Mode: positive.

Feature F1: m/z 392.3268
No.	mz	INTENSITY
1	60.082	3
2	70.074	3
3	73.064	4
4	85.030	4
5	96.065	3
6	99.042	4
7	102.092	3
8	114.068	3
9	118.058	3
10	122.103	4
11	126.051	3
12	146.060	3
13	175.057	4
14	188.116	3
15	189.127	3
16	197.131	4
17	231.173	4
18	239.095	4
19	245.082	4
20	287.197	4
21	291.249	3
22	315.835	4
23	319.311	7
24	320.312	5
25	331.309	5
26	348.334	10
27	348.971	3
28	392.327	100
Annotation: Losses from the precursor: CO2 to 348.334. Tentative formulas, best first: C23H42N3O2+ (48% of fragment height). If right, neutral C23H41N3O2, [M+H]+. Under C23H42N3O2+: main product ions: 348.334 C22H42N3+, 331.309 C22H39N2+, 319.311 C21H39N2+, 231.173 C16H23O+, 197.131 C15H17+, 189.127 C13H17O+, 146.060 C9H8NO+, 73.064 C4H9O+. Retention time: 1.0 min.

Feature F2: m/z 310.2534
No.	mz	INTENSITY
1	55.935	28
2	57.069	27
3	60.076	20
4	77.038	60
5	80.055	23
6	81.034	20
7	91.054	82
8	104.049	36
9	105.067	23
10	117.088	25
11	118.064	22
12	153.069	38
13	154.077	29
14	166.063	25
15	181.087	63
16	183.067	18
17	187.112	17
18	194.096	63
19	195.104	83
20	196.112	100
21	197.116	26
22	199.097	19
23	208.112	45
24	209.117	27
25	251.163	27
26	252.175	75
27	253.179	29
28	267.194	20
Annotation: Best ion formula, uncertain: C22H32N+. Retention time: 1.0 min.

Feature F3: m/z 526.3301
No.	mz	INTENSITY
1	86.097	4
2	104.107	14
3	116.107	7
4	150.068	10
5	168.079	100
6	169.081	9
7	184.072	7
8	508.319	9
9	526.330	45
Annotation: Best ion formula, uncertain: C28H49NO6P+. (p = 0.51). Retention time: 1.4 min.
Assigned peaks: 104.107 C5H14NO+; 116.107 C6H14NO+; 168.079 C5H15NO3P+; 184.072 C5H15NO4P+; 508.319 C28H47NO5P+; 526.330 precursor

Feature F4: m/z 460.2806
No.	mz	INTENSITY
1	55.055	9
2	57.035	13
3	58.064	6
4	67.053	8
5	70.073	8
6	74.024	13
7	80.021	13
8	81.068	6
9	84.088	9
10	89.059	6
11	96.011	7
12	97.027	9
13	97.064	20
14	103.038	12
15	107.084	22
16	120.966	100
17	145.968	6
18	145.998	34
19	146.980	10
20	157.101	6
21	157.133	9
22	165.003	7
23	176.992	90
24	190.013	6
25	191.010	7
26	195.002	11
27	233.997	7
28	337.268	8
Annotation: Best ion formula, uncertain: C21H44NNaO6P+. (p = 0.71). Retention time: 3.0 min.
Assigned peaks: 55.055 C4H7+; 58.064 C3H8N+; 67.053 C5H7+; 74.024 C2H4NO2+; 97.027 C5H5O2+; 97.064 C6H9O+; 103.038 C4H7O3+; 145.998 C2H6NNaO3P+; 157.101 C12H13+; 176.992 C3H7NaO5P+; 195.002 C3H9NaO6P+

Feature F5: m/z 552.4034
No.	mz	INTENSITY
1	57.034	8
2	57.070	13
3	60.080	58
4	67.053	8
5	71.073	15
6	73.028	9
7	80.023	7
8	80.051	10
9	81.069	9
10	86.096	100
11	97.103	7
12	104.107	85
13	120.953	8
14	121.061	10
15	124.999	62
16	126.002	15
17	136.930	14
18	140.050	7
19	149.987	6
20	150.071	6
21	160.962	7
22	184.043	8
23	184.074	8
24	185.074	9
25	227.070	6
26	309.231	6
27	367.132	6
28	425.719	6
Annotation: Tentatively the lipid LPC 20:0 (C28H58NO7P, [M+H]+). A better scan would help confirm this. (p = 0.54). Retention time: 3.3 min.
Assigned peaks: 57.070 C4H9+; 60.080 C3H10N+; 73.028 C3H5O2+; 81.069 C6H9+; 86.096 C5H12N+; 104.107 C5H14NO+; 124.999 C2H6O4P+; 140.050 C10H6N+

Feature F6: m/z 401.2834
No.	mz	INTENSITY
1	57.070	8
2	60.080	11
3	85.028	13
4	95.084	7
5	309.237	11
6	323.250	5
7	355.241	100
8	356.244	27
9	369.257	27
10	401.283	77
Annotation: Losses from the precursor: CH4O to 369.257, C2H6O to 355.241. By mass alone: 85.028 C4H5O2+, 60.080 C3H10N+, 57.070 C4H9+. Tentative formulas, best first: C21H41N2O3S+ (77% of fragment height). Retention time: 3.5 min.

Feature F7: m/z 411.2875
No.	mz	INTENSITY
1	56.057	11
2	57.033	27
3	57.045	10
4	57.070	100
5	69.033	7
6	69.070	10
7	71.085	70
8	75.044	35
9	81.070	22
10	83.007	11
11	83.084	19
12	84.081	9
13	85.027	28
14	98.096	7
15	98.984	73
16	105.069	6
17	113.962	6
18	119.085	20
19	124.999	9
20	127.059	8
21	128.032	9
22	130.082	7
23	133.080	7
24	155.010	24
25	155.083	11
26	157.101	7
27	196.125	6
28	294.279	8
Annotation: By mass alone: 157.101 C12H13+, 119.085 C9H11+, 98.096 C6H12N+, 85.027 C4H5O2+, 84.081 C5H10N+, 81.070 C6H9+, 75.044 C3H7O2+, 71.085 C5H11+, 69.070 C5H9+, 57.070 C4H9+, 57.045 C2H5N2+, 57.033 C3H5O+. Tentative formulas, best first: C20H44O6P+ (72% of fragment height). Retention time: 3.5 min.

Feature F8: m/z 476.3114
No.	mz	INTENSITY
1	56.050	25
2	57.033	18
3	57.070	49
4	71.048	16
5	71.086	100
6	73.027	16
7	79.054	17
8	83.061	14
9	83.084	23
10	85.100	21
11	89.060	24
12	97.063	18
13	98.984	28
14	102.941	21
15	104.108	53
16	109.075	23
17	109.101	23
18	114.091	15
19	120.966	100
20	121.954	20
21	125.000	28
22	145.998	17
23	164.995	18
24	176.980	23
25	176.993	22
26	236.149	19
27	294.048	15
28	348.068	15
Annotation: Best ion formula, uncertain: C26H42N3O5+. (p = 0.58). Retention time: 3.6 min.
Assigned peaks: 56.050 C3H6N+; 57.033 C3H5O+; 57.070 C4H9+; 71.048 C4H7O+; 71.086 C5H11+; 79.054 C6H7+; 83.061 C4H7N2+; 104.108 C5H14NO+; 109.075 C6H9N2+; 109.101 C8H13+; 114.091 C6H12NO+; 236.149 C10H22NO5+

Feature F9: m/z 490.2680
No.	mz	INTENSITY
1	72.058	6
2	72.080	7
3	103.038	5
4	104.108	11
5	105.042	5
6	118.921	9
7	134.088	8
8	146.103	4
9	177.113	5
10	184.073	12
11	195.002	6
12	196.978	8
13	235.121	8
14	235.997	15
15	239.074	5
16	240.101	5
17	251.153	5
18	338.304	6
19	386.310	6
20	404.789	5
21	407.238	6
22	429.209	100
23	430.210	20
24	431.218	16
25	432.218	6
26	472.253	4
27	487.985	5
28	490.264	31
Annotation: By mass alone: 103.038 C4H7O3+, 72.080 C4H10N+. Retention time: 3.7 min.

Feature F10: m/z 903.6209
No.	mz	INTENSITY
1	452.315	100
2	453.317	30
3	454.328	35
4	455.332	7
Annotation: Likely the lipid LPE O-17:1 (C22H46NO6P, [2M+H]+). This ion alone may not settle the call. (p = 0.75). Retention time: 3.7 min.

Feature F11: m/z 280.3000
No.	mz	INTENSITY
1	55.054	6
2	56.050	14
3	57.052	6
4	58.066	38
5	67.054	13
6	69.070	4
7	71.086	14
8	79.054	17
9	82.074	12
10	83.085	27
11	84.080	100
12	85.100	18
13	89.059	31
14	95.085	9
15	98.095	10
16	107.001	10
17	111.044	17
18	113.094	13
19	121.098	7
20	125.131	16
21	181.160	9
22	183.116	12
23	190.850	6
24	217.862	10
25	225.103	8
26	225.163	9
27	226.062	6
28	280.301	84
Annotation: By mass alone: 95.085 C7H11+, 85.100 C6H13+, 84.080 C5H10N+, 83.085 C6H11+, 79.054 C6H7+, 71.086 C5H11+, 67.054 C5H7+, 58.066 C3H8N+, 56.050 C3H6N+, 55.054 C4H7+. Retention time: 3.7 min.

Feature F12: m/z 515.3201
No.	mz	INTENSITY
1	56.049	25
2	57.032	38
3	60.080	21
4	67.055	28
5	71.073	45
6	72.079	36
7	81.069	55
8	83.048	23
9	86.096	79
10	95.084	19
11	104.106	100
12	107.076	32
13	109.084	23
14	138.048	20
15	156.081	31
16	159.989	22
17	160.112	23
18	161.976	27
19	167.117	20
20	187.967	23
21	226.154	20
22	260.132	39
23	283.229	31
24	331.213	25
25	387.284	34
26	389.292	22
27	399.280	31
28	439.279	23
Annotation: By mass alone: 160.112 C11H14N+, 156.081 C11H10N+, 86.096 C5H12N+, 81.069 C6H9+, 60.080 C3H10N+, 57.032 C3H5O+, 56.049 C3H6N+. Retention time: 3.9 min.

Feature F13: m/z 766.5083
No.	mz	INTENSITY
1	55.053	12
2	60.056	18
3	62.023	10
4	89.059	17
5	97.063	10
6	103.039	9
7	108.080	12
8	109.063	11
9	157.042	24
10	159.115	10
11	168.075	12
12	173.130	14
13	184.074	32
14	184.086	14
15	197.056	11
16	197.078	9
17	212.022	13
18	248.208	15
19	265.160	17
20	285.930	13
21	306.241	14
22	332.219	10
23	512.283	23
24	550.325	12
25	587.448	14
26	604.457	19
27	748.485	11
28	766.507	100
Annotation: By mass alone: 168.075 C7H10N3O2+, 108.080 C7H10N+, 103.039 C4H7O3+, 89.059 C4H9O2+, 55.053 C4H7+. Retention time: 3.9 min.

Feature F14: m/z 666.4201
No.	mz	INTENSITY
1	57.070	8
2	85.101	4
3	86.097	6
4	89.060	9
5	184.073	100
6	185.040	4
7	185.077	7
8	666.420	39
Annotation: By mass alone: 89.060 C4H9O2+, 86.097 C5H12N+, 57.070 C4H9+. Retention time: 3.9 min.

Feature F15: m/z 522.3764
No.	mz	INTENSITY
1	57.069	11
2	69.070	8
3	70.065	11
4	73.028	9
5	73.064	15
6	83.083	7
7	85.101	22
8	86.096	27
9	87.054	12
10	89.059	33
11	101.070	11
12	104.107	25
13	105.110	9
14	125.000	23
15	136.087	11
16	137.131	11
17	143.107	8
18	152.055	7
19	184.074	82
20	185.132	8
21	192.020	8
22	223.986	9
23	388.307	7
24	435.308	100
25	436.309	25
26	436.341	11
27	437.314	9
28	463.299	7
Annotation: By mass alone: 143.107 C8H15O2+, 104.107 C5H14NO+, 101.070 C4H9N2O+, 89.059 C4H9O2+, 86.096 C5H12N+, 85.101 C6H13+, 73.028 C3H5O2+, 70.065 C4H8N+, 69.070 C5H9+, 57.069 C4H9+. Retention time: 4.0 min.

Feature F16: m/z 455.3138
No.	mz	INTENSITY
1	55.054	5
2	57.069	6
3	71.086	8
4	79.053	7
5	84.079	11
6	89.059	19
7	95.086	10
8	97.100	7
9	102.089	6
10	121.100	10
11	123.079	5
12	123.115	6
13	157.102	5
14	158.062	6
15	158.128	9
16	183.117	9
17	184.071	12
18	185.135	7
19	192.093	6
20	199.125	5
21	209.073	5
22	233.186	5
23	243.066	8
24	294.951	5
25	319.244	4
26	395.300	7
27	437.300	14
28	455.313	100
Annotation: Losses from the precursor: H2O to 437.300. By mass alone: 158.128 C7H16N3O+, 157.102 C12H13+, 121.100 C9H13+, 97.100 C7H13+, 95.086 C7H11+, 89.059 C4H9O2+, 71.086 C5H11+, 57.069 C4H9+, 55.054 C4H7+. Retention time: 4.3 min.

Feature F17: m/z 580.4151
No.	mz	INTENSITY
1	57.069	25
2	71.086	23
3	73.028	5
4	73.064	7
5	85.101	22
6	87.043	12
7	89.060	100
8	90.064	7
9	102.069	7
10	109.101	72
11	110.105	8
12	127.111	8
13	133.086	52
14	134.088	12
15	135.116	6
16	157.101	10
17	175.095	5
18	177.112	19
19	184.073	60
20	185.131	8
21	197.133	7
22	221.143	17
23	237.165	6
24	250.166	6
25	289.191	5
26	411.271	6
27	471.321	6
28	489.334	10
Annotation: By mass alone: 157.101 C12H13+, 135.116 C10H15+, 133.086 C6H13O3+, 109.101 C8H13+, 89.060 C4H9O2+, 87.043 C4H7O2+, 85.101 C6H13+, 73.028 C3H5O2+, 71.086 C5H11+, 57.069 C4H9+. Retention time: 4.3 min.

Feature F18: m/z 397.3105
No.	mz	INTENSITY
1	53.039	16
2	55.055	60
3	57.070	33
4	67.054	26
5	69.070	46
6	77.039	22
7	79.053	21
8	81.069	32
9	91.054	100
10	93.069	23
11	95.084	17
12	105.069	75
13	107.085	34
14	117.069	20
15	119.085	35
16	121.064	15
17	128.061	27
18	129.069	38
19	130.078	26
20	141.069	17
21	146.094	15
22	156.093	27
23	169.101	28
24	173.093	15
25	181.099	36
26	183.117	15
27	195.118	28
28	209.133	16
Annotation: Best ion formula, uncertain: C27H41O2+. (p = 0.82). Retention time: 4.4 min.
Assigned peaks: 53.039 C4H5+; 55.055 C4H7+; 57.070 C4H9+; 67.054 C5H7+; 69.070 C5H9+; 77.039 C6H5+; 79.053 C6H7+; 81.069 C6H9+; 91.054 C7H7+; 93.069 C7H9+; 95.084 C7H11+; 105.069 C8H9+; 107.085 C8H11+; 117.069 C9H9+; 119.085 C9H11+; 121.064 C8H9O+; 128.061 C10H8+•; 129.069 C10H9+; 141.069 C11H9+; 156.093 C12H12+•; 169.101 C13H13+; 183.117 C14H15+; 209.133 C16H17+

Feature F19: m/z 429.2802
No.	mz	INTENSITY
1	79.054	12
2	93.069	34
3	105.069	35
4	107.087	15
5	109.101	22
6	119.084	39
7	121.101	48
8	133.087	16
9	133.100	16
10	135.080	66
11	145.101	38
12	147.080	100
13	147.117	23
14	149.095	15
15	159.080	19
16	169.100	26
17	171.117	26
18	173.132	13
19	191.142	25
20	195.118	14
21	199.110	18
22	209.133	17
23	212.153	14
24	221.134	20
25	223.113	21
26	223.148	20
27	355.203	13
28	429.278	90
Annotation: Tentative formulas, best first: C30H37O2+ (84% of fragment height). Under C30H37O2+: main product ions: 223.148 C17H19+, 209.133 C16H17+, 199.110 C14H15O+, 191.142 C13H19O+, 173.132 C13H17+, 171.117 C13H15+, 169.100 C13H13+, 159.080 C11H11O+, 149.095 C10H13O+, 147.117 C11H15+, 147.080 C10H11O+, 145.101 C11H13+, 135.080 C9H11O+, 121.101 C9H13+, 119.084 C9H11+, 109.101 C8H13+, 105.069 C8H9+, 93.069 C7H9+, 79.054 C6H7+. Retention time: 4.5 min.

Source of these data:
Source: Tunicata
Instrument: 6545 Q-TOF LC/MS
Preparation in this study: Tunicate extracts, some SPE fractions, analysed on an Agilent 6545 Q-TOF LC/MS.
Material: tunicate
Method: Agilent 6545 Q-TOF LC/MS
Project: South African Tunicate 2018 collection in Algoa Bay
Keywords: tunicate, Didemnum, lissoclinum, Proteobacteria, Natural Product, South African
